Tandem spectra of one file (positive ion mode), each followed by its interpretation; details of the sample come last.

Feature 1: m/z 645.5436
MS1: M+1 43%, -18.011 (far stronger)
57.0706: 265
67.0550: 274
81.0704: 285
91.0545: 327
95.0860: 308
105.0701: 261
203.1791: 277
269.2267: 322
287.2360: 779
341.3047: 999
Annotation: Likely formula C41H72O5 ([M+H]+, ion C41H73O5+). RT 405 s. Energy setting: 40.
Peak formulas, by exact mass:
- 57.0706: C4H9+
- 67.0550: C5H7+
- 81.0704: C6H9+
- 91.0545: C7H7+
- 95.0860: C7H11+
- 105.0701: C8H9+
- 203.1791: C15H23+
- 269.2267: C20H29+
- 287.2360: C20H31O+
- 341.3047: C21H41O3+

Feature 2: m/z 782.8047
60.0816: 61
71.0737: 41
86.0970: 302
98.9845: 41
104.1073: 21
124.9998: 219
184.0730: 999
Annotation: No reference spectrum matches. No formula scored well. Small ions: 86.0970 C5H12N+, 60.0816 C3H10N+. The spectrum may be mixed. RT 410 s. Energy setting: 40.

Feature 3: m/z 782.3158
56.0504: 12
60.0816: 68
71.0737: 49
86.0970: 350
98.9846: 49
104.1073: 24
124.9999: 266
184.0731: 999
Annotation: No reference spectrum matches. No formula scored well. Small ions: 86.0970 C5H12N+, 60.0816 C3H10N+. The spectrum may be mixed. RT 410 s. Energy setting: 40.

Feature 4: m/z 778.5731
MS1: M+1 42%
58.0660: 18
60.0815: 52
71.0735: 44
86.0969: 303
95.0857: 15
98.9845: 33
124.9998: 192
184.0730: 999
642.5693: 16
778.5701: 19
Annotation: Tentative composition C45H81NO7P+. RT 420 s. Energy setting: 40.
Peak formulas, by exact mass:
- 60.0815: C3H10N+
- 86.0969: C5H12N+
- 124.9998: C2H6O4P+
- 184.0730: C5H15NO4P+
- 778.5701: C45H81NO7P+ precursor

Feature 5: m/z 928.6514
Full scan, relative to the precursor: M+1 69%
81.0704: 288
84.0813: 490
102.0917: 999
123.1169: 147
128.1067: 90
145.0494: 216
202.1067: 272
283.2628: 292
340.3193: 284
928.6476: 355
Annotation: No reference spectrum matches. No formula scored well. Small ions: 123.1169 C9H15+, 84.0813 C5H10N+, 81.0704 C6H9+. RT 424 s. Energy setting: 40.

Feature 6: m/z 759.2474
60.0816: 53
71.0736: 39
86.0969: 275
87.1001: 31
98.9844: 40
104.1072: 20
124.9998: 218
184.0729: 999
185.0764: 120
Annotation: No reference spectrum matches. No formula scored well. Small ions: 86.0969 C5H12N+, 60.0816 C3H10N+. RT 430 s. Energy setting: 40.

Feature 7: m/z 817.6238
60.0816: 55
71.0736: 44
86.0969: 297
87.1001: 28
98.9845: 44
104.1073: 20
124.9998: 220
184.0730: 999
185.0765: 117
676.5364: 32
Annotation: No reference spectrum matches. No formula scored well. Small ions: 86.0969 C5H12N+, 60.0816 C3H10N+. The spectrum may be mixed. RT 436 s. Energy setting: 40.

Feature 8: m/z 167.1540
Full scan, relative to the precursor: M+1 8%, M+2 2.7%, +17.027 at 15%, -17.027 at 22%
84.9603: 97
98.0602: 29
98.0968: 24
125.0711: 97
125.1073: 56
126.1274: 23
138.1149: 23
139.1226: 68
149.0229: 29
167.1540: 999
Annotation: Composition C10H19N2+; not identified further. RT 447 s. Energy setting: 40.
Peak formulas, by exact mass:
- 98.0968: C6H12N+ (loss of C4H7N)
- 125.1073: C7H13N2+ (loss of C3H6)
- 126.1274: C8H16N+ (loss of C2H3N)
- 139.1226: C8H15N2+ (loss of C2H4)
- 167.1540: C10H19N2+ precursor

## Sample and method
Source: Mus musculus
Acquired on: Thermo Q Exactive Plus Orbitrap
Study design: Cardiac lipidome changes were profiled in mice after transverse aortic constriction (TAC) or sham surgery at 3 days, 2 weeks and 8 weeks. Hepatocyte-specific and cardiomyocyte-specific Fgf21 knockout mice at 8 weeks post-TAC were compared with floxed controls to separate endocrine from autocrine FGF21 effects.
Time: 3 days post-surgery
Method: positive ion mode, reversed phase C18
Material: heart
Genotype: Fgf21 floxed control (wild type)
Treatment: transverse aortic constriction
Project: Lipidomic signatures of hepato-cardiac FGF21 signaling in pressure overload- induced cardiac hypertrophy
